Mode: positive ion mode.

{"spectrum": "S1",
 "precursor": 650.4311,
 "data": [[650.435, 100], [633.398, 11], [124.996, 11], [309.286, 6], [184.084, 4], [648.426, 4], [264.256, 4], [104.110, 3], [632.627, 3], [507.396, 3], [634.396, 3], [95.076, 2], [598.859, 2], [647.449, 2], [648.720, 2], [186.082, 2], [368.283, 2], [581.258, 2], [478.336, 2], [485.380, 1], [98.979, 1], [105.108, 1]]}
Tentative composition C33H65NO9P+. A better scan would help confirm this. Elutes at 692 s.

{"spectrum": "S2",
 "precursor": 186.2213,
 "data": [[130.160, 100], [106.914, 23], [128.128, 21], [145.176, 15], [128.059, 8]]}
Composition C12H28N+; not identified further. A better scan would help confirm this. Elutes at 650 s.

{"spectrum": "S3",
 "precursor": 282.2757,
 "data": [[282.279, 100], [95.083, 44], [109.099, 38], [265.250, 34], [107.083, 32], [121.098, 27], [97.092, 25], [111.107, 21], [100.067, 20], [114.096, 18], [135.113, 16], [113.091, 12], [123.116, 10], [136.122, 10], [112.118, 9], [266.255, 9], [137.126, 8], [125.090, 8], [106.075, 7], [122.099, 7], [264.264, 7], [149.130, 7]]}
Tentative composition C18H36NO+. Some main peaks are unassigned, so the spectrum may be mixed. Elutes at 663 s.

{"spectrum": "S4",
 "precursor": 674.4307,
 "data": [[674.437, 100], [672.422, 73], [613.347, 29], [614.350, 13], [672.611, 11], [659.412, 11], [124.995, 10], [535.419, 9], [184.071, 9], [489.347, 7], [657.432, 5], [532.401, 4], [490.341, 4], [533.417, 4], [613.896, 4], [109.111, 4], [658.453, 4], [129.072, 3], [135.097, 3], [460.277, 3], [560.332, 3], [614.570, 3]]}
Tentative composition C35H65NO9P+. A better scan would help confirm this. Elutes at 684 s.

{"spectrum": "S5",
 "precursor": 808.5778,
 "data": [[808.576, 100, "C46H83NO8P+ (precursor)"], [184.075, 14, "C12H10NO+"], [124.999, 10, "C2H6O4P+"], [104.103, 3], [98.980, 2], [794.711, 1], [804.581, 1], [541.304, 1], [105.122, 1], [126.998, 1], [415.814, 1], [538.400, 1, "C31H57NO4P+"], [570.492, 1], [110.091, 1], [795.719, 1], [703.571, 1], [578.351, 1], [670.746, 1], [185.085, 1], [769.701, 1], [630.461, 1, "C38H65NO4P+"], [525.399, 1]]}
Likely the lipid PC 38:5 (C46H82NO8P, [M+H]+). Elutes at 668 s.

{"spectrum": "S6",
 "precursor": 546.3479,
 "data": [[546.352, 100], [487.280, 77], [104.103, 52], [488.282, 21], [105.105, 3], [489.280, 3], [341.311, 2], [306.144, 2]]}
Composition C26H54NNaO7P+; not identified further. A better scan would help confirm this. Elutes at 660 s.

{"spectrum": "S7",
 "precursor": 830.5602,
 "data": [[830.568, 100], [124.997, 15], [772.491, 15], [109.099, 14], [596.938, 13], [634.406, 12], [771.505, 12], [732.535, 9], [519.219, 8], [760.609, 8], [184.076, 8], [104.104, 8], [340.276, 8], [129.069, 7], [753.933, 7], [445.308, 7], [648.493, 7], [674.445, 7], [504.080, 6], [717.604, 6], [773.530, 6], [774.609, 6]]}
Tentative composition C46H82NNaO8P+. This spectrum alone may not be enough to confirm it. Elutes at 687 s.

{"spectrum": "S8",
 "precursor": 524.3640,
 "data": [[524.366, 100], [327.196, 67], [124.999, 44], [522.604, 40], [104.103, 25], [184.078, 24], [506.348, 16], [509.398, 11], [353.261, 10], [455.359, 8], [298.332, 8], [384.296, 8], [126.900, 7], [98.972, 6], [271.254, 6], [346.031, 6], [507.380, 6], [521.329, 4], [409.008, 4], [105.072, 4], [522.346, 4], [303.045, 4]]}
Composition C26H55NO7P+; not identified further. A better scan would help confirm this. Elutes at 648 s.

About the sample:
Sample origin: Homo sapiens
Acquired on: micrOTOF-Q II
Study design: Cells infected with SARS-CoV-2 are studied by metabolomics and lipidomics using HPLC-MS to find biomarkers of the inflammatory condition.
Title: Study on the metabolomics and lipidomics approach of cells infected by SARS-CoV-2 virus
